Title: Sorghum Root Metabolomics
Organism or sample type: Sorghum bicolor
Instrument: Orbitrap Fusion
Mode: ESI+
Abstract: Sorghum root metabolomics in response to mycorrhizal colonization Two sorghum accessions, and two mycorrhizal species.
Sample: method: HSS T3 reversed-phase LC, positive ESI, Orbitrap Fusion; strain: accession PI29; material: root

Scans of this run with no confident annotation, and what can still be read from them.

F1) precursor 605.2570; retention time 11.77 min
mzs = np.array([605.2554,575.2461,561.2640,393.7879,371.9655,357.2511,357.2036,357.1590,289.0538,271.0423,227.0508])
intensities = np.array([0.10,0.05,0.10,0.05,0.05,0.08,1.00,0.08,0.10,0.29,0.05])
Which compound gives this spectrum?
C29H42NaO12+; most likely C29H42O12 as [M+Na]+. No structure assigned.

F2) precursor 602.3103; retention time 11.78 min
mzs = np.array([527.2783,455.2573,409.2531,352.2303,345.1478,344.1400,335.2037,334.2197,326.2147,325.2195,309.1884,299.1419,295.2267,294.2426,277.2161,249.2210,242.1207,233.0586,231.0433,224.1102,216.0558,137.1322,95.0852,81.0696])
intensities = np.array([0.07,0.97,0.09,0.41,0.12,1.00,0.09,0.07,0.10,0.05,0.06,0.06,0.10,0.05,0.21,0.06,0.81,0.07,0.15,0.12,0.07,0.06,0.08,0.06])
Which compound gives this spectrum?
Low-mass fragments fit 137.1322 C10H17+, 95.0852 C7H11+, 81.0696 C6H9+.

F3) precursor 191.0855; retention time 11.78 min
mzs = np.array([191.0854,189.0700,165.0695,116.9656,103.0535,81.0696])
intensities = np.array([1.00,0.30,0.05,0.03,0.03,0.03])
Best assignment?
Assigned ions: 165.0695 C13H9+, 103.0535 C8H7+. The ion is C15H11+.

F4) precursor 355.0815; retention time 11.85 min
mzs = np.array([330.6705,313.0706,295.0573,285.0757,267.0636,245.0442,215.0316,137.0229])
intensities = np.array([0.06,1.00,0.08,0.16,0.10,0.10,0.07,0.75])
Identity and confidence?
Neutral losses: C2H2O to 313.0706. C19H15O7+; most likely C19H14O7 as [M+H]+. No structure assigned.

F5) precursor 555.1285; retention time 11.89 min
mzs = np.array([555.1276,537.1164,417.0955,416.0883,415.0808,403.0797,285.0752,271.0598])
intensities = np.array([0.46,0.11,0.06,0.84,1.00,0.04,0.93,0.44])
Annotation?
Neutral losses: H2O to 537.1164. Tentative composition C31H23O10+. This scan alone may not settle the call.

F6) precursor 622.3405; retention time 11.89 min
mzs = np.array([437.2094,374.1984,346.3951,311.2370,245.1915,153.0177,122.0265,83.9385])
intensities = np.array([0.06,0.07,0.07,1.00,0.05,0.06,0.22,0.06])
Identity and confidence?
Tentative composition C33H52NO8S+.

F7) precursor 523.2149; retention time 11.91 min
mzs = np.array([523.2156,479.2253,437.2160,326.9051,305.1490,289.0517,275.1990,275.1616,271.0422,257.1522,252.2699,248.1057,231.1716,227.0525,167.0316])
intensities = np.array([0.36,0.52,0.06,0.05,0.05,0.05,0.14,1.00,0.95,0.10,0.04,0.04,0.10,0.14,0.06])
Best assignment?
Tentative composition C24H36NaO11+.

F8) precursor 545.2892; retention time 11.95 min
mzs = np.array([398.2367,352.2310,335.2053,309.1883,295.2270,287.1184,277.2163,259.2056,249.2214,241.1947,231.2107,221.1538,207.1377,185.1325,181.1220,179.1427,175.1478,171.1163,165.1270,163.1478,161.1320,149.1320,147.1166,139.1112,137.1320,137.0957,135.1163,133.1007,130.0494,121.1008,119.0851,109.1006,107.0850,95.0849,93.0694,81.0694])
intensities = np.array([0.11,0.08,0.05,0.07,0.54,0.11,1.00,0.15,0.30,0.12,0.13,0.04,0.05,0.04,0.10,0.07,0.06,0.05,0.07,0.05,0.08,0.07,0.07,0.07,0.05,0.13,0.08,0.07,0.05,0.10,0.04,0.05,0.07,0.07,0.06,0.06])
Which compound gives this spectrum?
Tentative composition C26H45N2O8S+.

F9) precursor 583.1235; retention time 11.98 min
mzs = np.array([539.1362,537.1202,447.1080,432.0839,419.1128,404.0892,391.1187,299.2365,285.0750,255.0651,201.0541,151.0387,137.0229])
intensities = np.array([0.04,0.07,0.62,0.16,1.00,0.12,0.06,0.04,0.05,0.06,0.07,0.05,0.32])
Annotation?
Tentative composition C32H23O11+.

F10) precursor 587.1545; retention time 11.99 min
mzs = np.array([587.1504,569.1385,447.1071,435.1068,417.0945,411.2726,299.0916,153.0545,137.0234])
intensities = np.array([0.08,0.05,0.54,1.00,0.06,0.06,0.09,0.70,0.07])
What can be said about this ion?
Tentative composition C32H27O11+. This scan alone may not settle the call.

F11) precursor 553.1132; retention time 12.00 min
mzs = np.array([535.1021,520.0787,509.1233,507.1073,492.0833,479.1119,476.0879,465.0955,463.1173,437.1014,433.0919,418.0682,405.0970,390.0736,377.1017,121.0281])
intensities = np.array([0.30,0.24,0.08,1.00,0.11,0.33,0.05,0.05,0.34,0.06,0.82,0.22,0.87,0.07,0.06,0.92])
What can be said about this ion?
Neutral losses: C2H2O3 to 479.1119. C31H21O10+; most likely C31H20O10 as [M+H]+. No structure assigned.

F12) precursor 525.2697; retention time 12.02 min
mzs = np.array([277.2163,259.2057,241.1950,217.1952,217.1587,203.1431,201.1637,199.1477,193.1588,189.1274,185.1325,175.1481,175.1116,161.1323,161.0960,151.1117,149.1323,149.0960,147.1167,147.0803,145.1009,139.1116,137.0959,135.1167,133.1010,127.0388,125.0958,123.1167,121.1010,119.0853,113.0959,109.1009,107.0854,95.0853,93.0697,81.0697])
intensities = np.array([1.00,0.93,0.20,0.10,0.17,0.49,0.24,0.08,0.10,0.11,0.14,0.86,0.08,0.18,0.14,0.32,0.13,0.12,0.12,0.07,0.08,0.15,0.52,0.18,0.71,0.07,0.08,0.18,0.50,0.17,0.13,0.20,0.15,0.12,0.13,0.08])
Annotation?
Neutral losses: C12H20O10 to 201.1637. The ion is C27H41O10+.

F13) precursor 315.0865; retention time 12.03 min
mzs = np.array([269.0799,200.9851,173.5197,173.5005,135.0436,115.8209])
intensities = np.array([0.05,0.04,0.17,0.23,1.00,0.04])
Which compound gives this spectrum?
Main product ions: 269.0799 C16H13O4+, 135.0436 C8H7O2+. C17H15O6+; most likely C17H14O6 as [M+H]+. No structure assigned.
Possible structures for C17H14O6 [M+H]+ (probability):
- 0.11 Cc1cccc(C(=O)OCC(=O)c2ccc3c(c2)OCO3)c1O
- 0.89 not listed

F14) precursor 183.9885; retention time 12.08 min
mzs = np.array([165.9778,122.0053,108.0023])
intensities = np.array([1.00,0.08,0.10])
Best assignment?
Neutral losses: H2O to 165.9778. [M+H]+ of C7H5NOS2; best candidate, uncertain: 2-hydroxysulfanyl-1,3-benzothiazole, OSc1nc2ccccc2s1.
Possible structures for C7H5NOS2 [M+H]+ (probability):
- 0.58 2-hydroxysulfanyl-1,3-benzothiazole, OSc1nc2ccccc2s1
- 0.42 not listed

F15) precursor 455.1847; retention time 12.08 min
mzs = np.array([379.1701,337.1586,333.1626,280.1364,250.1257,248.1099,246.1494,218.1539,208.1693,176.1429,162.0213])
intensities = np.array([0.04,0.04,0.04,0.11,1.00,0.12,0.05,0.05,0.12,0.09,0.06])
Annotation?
Tentative composition C21H31N2O7S+.
Possible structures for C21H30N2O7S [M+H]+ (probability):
- 0.48 CCc1cccc(C)c1N(C(=O)CSCC(NC(=O)CC(=O)O)C(=O)O)C(C)COC
- 0.52 not listed
